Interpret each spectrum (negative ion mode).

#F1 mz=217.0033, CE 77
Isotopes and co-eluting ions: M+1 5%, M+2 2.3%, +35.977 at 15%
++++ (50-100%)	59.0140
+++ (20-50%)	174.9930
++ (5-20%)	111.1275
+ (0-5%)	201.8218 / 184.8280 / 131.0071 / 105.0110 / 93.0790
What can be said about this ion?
Mass differences fit C2H2O to 174.9930. Tentative formulas, best first: C4H11O6P2- (score 0.35, explains 61%). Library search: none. Observed at 13.8 min.

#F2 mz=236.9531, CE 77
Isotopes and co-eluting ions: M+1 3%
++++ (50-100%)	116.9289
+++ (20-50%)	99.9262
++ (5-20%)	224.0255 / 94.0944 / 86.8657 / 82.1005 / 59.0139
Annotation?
Likely inorganic or metal-containing ion. This scan alone may not settle the call. Estimated probability 0.78. Observed at 13.8 min.

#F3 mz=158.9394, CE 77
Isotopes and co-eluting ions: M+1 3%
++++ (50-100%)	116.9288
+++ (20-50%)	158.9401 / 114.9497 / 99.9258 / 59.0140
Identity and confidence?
Likely inorganic or metal-containing ion. Estimated probability 0.80. Observed at 13.8 min.

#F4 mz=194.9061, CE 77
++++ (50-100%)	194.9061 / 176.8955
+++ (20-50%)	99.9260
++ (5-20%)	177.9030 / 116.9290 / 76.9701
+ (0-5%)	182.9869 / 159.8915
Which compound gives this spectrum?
Likely inorganic or metal-containing ion. Estimated probability 0.80. Observed at 13.8 min.

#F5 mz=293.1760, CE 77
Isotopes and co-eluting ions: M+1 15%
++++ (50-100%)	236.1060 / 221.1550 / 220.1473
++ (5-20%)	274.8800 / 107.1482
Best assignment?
Tentative formulas, best first: C17H25O4- (score 0.90, explains 79%). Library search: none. Observed at 13.8 min.

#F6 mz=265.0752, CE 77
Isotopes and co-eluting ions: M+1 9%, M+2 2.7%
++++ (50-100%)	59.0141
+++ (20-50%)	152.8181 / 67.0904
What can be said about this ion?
Best ion formula, uncertain: C10H17O6S-. This scan alone may not settle the call. Estimated probability 0.82. Observed at 13.8 min.
Assigned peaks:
  59.0141 C2H3O2-

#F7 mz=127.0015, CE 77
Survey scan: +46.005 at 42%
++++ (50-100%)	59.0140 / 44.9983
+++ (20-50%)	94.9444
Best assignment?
Probably not a sample metabolite as such: salt cluster ion, C3H4O4Na-. Estimated probability 0.97. Observed at 13.8 min.

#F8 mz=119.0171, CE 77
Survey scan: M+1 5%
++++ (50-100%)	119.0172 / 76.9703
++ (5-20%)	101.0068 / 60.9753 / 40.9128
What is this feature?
Best ion formula, uncertain: C4H7O2S-. Likely class: Sulfonyls. Estimated probability 0.51. Observed at 13.8 min.
Assigned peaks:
  119.0172 C4H7O2S- precursor
  101.0068 C4H5OS- loss of H2O
  76.9703 CHO2S- loss of C3H6
  60.9753 CHOS- loss of C3H6O

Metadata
MS platform: Thermo Orbitrap Exploris 240
Preparation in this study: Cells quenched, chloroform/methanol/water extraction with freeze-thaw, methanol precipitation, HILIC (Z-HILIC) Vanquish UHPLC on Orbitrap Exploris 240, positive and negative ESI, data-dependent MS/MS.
Run type: pooled QC
Sample: material: Bacterial cells
Data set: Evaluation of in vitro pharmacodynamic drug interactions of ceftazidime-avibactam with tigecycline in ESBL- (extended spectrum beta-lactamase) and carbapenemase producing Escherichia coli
